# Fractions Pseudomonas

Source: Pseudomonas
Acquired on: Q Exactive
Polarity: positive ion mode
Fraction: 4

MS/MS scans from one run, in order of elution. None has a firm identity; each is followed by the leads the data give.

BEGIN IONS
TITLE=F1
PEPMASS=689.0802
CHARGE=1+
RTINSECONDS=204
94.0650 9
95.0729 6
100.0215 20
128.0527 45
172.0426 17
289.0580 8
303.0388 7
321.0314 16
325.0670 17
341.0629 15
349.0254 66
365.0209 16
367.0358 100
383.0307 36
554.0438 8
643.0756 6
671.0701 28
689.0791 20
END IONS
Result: Precursor loses H2O to 671.0701. Fragments with one fitting formula: 94.0650 C6H8N+. No confident formula. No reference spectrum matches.

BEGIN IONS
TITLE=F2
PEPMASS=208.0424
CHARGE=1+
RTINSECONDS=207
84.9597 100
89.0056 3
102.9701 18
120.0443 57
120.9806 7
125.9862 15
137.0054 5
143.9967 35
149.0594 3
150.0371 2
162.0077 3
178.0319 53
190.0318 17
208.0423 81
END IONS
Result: Ion C10H10NO2S+, likely [M+H]+ of C10H9NO2S; structure open.

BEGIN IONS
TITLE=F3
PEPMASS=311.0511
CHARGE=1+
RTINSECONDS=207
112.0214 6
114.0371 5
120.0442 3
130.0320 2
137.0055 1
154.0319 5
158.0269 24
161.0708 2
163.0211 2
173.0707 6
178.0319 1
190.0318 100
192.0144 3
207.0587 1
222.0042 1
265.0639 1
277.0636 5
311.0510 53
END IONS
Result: [M+H]+ of C13H14N2O3S2, probably O=C(O)C1CSC(C2CSC(c3ccccc3O)=N2)N1. Estimated probability 0.76.
Possible structures for C13H14N2O3S2 [M+H]+ (probability): O=C(O)C1CSC(C2CSC(c3ccccc3O)=N2)N1: 76%; other: 24%
Assigned peaks: 112.0214 = C5H6NS+ (C8H9NO3S lost); 114.0371 = C5H8NS+ (C8H7NO3S lost); 154.0319 = C7H8NOS+ (C6H7NO2S lost); 158.0269 = C6H8NO2S+ (C7H7NOS lost); 173.0707 = C10H9N2O+ (C3H6O2S2 lost); 190.0318 = C10H8NOS+ (C3H7NO2S lost); 277.0636 = C13H13N2O3S+ (H2S lost); 311.0510 = precursor

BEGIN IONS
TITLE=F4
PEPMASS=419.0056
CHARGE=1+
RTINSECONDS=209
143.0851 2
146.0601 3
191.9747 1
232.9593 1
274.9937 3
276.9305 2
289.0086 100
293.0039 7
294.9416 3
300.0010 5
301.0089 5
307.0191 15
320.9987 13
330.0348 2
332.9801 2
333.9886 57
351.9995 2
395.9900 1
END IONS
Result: Probably not a sample metabolite as such: iron adduct ion, FeC17H15O9+. Estimated probability 0.53.

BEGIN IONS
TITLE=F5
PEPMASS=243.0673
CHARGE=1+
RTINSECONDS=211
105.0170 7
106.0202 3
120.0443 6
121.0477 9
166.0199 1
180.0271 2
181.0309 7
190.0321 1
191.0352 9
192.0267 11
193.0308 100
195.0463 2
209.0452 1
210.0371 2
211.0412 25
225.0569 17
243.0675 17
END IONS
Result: Precursor loses H2O to 225.0569, CH4O to 211.0412. Formula candidates: C11H15O4S+ (51% of fragment height). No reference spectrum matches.

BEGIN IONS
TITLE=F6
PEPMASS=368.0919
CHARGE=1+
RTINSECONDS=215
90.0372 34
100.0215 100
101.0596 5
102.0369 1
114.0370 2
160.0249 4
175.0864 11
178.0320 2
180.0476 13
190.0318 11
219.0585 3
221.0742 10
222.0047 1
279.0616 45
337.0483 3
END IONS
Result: Fragments with one fitting formula: 101.0596 C5H9O2+. Formula candidates: C15H18N3O6S+ (96% of fragment height). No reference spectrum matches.

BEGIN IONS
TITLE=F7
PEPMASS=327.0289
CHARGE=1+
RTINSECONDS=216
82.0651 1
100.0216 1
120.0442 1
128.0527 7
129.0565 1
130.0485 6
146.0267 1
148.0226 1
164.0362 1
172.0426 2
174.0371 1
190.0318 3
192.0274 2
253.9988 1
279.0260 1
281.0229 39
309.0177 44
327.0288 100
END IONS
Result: Precursor loses H2O to 309.0177, CH2O2 to 281.0229. Formula candidates: C12H11N2O7S+ (84% of fragment height). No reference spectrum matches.

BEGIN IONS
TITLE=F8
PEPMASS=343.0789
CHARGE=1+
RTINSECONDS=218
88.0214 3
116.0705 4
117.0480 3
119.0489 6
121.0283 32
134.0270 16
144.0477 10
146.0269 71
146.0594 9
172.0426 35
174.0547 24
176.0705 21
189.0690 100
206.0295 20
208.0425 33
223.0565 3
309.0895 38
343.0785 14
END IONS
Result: Ion C14H19N2O4S2+, likely [M+H]+ of C14H18N2O4S2; structure open. Estimated probability 0.71.
Assigned peaks: 116.0705 = C5H10NO2+; 119.0489 = C8H7O+; 121.0283 = C7H5O2+; 134.0270 = C4H8NO2S+; 144.0477 = C6H10NOS+ (C8H9NO3S lost); 146.0269 = C5H8NO2S+ (C9H11NO2S lost); 146.0594 = C9H8NO+ (C5H11NO3S2 lost); 172.0426 = C7H10NO2S+ (C7H9NO2S lost); 174.0547 = C10H8NO2+ (C4H11NO2S2 lost); 176.0705 = C10H10NO2+ (C4H9NO2S2 lost); 189.0690 = C7H13N2O2S+ (C7H6O2S lost); 206.0295 = C7H12NO2S2+ (C7H7NO2 lost); 208.0425 = C10H10NO2S+ (C4H9NO2S lost); 309.0895 = C14H17N2O4S+ (H2S lost); 343.0785 = precursor

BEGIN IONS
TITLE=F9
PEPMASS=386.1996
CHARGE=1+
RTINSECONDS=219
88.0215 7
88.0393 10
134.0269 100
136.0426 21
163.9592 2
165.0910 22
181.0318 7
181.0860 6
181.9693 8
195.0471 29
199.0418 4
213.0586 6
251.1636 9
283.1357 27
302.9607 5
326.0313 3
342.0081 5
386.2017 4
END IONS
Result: Best ion formula, uncertain: C19H32NO5S+. Estimated probability 0.56.
Assigned peaks: 88.0215 = C3H6NS+; 88.0393 = C3H6NO2+; 134.0269 = C4H8NO2S+; 136.0426 = C4H10NO2S+; 165.0910 = C10H13O2+; 181.0318 = C9H9O2S+; 181.0860 = C10H13O3+; 195.0471 = C10H11O2S+ (C9H21NO3 lost); 213.0586 = C10H13O3S+ (C9H19NO2 lost); 251.1636 = C15H23O3+ (C4H9NO2S lost); 283.1357 = C15H23O3S+ (C4H9NO2 lost); 386.2017 = precursor

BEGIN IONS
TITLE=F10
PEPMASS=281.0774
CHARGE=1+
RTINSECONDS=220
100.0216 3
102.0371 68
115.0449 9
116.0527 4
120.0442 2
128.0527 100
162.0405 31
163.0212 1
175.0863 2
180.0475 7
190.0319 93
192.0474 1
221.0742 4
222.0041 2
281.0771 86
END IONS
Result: [M+H]+ of C13H16N2OS2; best candidate, uncertain: CN1CCSC1C1CSC(c2ccccc2O)=N1. Estimated probability 0.67.
Possible structures for C13H16N2OS2 [M+H]+ (probability): CN1CCSC1C1CSC(c2ccccc2O)=N1: 67%; other: 33%
Assigned peaks: 102.0371 = C4H8NS+ (C9H9NOS lost); 116.0527 = C5H10NS+ (C8H7NOS lost); 128.0527 = C6H10NS+ (C7H7NOS lost); 162.0405 = C6H12NS2+ (C7H5NO lost); 180.0475 = C9H10NOS+ (C4H7NS lost); 190.0319 = C10H8NOS+ (C3H9NS lost); 221.0742 = C11H13N2OS+ (C2H4S lost); 281.0771 = precursor

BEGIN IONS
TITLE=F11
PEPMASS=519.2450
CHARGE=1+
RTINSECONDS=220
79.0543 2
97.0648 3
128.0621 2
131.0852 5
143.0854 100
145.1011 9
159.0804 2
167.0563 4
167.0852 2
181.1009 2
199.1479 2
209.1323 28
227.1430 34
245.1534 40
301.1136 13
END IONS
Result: Fragments with one fitting formula: 145.1011 C11H13+, 143.0854 C11H11+, 131.0852 C10H11+. Formula candidates: C24H39O12+ (96% of fragment height); C25H35N4O8+ (100% of fragment height). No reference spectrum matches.

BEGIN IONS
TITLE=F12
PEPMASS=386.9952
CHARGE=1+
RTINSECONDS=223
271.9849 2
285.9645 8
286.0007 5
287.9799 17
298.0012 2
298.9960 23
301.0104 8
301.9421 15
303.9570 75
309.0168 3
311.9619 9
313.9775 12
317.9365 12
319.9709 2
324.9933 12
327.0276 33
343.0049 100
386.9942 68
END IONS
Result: Precursor loses CO2 to 343.0049. Formula candidates: C13H11N2O8S2+ (94% of fragment height). If right, neutral C13H10N2O8S2, [M+H]+. If C13H11N2O8S2+: peaks explained: 343.0049 C12H11N2O6S2+, 327.0276 C12H11N2O7S+, 324.9933 C12H9N2O5S2+, 313.9775 C11H8NO6S2+, 311.9619 C11H6NO6S2+, 303.9570 C9H6NO7S2+, 298.9960 C10H7N2O7S+, 287.9799 C9H6NO8S+, 286.0007 C10H8NO7S+. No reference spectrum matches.

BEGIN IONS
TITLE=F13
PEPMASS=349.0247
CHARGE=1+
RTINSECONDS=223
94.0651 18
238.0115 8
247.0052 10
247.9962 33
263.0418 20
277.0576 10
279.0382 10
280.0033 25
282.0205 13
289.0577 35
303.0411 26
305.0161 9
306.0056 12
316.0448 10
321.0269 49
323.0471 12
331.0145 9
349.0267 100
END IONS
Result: Precursor loses H2O to 331.0145. Fragments with one fitting formula: 94.0651 C6H8N+. No confident formula. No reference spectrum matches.

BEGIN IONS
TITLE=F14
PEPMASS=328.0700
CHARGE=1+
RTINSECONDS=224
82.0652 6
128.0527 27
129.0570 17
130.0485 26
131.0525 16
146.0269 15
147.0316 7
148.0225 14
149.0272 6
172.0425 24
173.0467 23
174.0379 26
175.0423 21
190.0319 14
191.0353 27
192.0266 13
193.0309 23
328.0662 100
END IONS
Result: Fragments with one fitting formula: 82.0652 C5H8N+. No confident formula. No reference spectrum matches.

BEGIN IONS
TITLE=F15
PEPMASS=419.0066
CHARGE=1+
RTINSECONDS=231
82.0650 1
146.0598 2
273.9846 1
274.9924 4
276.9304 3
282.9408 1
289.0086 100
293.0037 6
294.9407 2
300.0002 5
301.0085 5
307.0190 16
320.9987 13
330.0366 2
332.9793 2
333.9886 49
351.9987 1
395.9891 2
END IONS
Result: Probably not a sample metabolite as such: iron adduct ion, FeC17H15O9+. Estimated probability 0.53.

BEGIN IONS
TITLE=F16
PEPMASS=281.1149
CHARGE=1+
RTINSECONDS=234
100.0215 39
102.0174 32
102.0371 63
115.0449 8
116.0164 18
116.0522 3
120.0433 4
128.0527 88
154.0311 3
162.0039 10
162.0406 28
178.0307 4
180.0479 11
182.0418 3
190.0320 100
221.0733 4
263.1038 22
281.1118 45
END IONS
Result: The ion is C16H18NaO3+. This ion alone may not settle the call. Much of the strong signal is not assigned to this ion.

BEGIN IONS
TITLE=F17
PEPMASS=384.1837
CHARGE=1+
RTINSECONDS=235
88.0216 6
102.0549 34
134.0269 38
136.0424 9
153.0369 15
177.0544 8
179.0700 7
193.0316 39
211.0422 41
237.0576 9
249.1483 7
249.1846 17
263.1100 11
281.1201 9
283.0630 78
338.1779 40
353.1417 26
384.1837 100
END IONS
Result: Best ion formula, uncertain: C19H30NO5S+. Estimated probability 0.65.
Assigned peaks: 88.0216 = C3H6NS+; 102.0549 = C4H8NO2+; 134.0269 = C4H8NO2S+; 136.0424 = C4H10NO2S+; 153.0369 = C8H9OS+; 177.0544 = C10H9O3+; 179.0700 = C10H11O3+; 193.0316 = C10H9O2S+ (C9H21NO3 lost); 211.0422 = C10H11O3S+ (C9H19NO2 lost); 237.0576 = C12H13O3S+ (C7H17NO2 lost); 249.1483 = C15H21O3+ (C4H9NO2S lost); 249.1846 = C16H25O2+ (C3H5NO3S lost); 263.1100 = C15H19O2S+ (C4H11NO3 lost); 281.1201 = C15H21O3S+ (C4H9NO2 lost); 283.0630 = C13H15O5S+ (C6H15N lost); 338.1779 = C18H28NO3S+ (CH2O2 lost); 353.1417 = C18H25O5S+ (CH5N lost); 384.1837 = precursor

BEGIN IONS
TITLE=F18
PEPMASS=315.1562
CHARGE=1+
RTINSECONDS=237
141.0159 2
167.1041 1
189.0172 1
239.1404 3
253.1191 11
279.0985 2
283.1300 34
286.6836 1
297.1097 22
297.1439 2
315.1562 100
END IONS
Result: Best ion formula, uncertain: C17H24NaO4+. Estimated probability 0.52.
Assigned peaks: 141.0159 = C4H6NaO4+ (C13H18 lost); 239.1404 = C15H20NaO+ (C2H4O3 lost); 253.1191 = C15H18NaO2+ (C2H6O2 lost); 283.1300 = C16H20NaO3+ (CH4O lost); 315.1562 = precursor

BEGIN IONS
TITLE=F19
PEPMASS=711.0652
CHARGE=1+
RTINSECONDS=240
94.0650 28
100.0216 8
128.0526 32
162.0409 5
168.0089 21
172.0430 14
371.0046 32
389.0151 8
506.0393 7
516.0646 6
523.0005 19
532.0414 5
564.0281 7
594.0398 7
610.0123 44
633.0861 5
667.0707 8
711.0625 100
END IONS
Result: Fragments with one fitting formula: 94.0650 C6H8N+. No confident formula. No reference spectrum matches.

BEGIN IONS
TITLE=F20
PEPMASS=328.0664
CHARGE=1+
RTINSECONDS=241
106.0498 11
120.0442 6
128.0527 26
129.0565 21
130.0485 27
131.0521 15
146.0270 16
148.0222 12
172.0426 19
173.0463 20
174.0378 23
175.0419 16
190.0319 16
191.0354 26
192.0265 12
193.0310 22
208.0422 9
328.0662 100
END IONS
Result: Fragments with one fitting formula: 106.0498 C3H8NO3+. No confident formula. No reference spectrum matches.

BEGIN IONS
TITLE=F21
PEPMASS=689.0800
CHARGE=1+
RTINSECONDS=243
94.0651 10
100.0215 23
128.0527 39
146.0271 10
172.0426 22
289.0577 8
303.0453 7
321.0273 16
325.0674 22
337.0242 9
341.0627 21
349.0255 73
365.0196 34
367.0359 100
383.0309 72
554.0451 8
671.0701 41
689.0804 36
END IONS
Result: Precursor loses H2O to 671.0701. Fragments with one fitting formula: 94.0651 C6H8N+. No confident formula. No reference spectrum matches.

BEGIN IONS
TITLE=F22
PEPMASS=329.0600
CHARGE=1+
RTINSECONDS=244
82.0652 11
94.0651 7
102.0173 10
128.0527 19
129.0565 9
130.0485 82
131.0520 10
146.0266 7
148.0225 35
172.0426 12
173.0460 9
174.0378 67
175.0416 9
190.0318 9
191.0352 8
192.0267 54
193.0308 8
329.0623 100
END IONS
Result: Fragments with one fitting formula: 94.0651 C6H8N+, 82.0652 C5H8N+. No confident formula. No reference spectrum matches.

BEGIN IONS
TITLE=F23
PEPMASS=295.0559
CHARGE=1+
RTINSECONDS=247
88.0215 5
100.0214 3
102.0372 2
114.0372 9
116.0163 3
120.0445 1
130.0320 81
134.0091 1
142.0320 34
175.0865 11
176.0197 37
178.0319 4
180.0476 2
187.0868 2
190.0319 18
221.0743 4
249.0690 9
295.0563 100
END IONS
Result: Ion C13H15N2O2S2+, likely [M+H]+ of C13H14N2O2S2; structure open. Estimated probability 0.89.
Possible structures for C13H14N2O2S2 [M+H]+ (probability): CN1C(=O)CSC1C1CSC(c2ccccc2O)=N1 (in silico): 19%; other: 81%
Assigned peaks: 88.0215 = C3H6NS+; 100.0214 = C4H6NS+ (C9H9NO2S lost); 114.0372 = C5H8NS+ (C8H7NO2S lost); 130.0320 = C5H8NOS+ (C8H7NOS lost); 142.0320 = C6H8NOS+ (C7H7NOS lost); 175.0865 = C10H11N2O+ (C3H4OS2 lost); 176.0197 = C6H10NOS2+ (C7H5NO lost); 178.0319 = C9H8NOS+ (C4H7NOS lost); 190.0319 = C10H8NOS+ (C3H7NOS lost); 221.0743 = C11H13N2OS+ (C2H2OS lost); 249.0690 = C12H13N2O2S+ (CH2S lost); 295.0563 = precursor

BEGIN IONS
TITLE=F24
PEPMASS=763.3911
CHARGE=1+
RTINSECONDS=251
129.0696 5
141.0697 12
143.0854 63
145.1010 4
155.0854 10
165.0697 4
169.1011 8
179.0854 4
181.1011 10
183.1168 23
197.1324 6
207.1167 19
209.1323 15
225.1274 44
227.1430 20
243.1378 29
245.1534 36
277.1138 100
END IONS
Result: Fragments with one fitting formula: 169.1011 C13H13+, 155.0854 C12H11+, 143.0854 C11H11+, 141.0697 C11H9+. No confident formula. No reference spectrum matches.

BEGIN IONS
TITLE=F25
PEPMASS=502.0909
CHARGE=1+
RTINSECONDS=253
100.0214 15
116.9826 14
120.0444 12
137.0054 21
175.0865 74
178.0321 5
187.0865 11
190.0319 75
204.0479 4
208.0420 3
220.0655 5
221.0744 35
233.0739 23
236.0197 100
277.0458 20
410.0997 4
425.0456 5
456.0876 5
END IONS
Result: Formula candidates: C22H20N3O9S+ (100% of fragment height). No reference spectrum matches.
